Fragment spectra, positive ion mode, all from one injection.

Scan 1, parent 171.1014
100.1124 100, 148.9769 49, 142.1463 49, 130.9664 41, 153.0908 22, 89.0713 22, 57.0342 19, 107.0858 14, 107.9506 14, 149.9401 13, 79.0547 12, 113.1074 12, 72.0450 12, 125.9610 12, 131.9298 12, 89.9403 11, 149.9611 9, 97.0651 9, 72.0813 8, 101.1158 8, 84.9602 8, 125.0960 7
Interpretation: Ion C9H15O3+, likely [M+H]+ of C9H14O3; structure open. Some main peaks are unassigned, so the spectrum may be mixed. RT = 118 s

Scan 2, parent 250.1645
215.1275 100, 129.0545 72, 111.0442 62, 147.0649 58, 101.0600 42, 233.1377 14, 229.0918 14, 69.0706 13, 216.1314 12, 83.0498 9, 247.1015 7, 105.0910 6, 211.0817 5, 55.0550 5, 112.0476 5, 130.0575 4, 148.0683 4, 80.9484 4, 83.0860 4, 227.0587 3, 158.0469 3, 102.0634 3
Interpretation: Tentatively neopentyl glycol adipate, CC(C)(CO)COC(=O)CCCCC(=O)O (C11H20O5, [M+NH4]+). RT = 182 s.
Possible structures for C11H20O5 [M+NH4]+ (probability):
  neopentyl glycol adipate, CC(C)(CO)COC(=O)CCCCC(=O)O (0.63)
  6-(2-hydroxypentoxy)-6-oxohexanoic acid, CCCC(O)COC(=O)CCCCC(=O)O (0.04)
  6-(3-hydroxypentoxy)-6-oxohexanoic acid, CCC(O)CCOC(=O)CCCCC(=O)O (0.04)
  6-(5-hydroxypentoxy)-6-oxohexanoic acid, O=C(O)CCCCC(=O)OCCCCCO (0.03)
  not listed (0.26)
Assigned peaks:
  m/z 55.0550 C4H7+
  m/z 69.0706 C5H9+
  m/z 83.0498 C5H7O+
  m/z 101.0600 C5H9O2+
  m/z 105.0910 C5H13O2+
  m/z 111.0442 C6H7O2+
  m/z 129.0545 C6H9O3+
  m/z 147.0649 C6H11O4+
  m/z 215.1275 C11H19O4+ (H2O + NH3 lost)
  m/z 233.1377 C11H21O5+ (NH3 lost)

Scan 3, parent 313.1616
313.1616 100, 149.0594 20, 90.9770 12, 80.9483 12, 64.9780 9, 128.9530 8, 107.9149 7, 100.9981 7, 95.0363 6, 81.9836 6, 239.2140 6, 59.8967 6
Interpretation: Composition C14H26NaO6+; not identified further. This ion alone may not settle the call. RT = 184 s

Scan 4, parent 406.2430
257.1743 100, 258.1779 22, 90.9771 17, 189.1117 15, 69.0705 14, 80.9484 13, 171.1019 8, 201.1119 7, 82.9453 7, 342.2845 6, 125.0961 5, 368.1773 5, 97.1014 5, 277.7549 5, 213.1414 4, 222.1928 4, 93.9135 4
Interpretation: Small ions: 171.1019 C9H15O3+, 125.0961 C8H13O+. Tentative formulas, best first: C19H36NO8+ 0.42. RT = 255 s

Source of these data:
Organism: Homo sapiens
Acquired on: Q Exactive
This injection: material: blood plasma
Dataset: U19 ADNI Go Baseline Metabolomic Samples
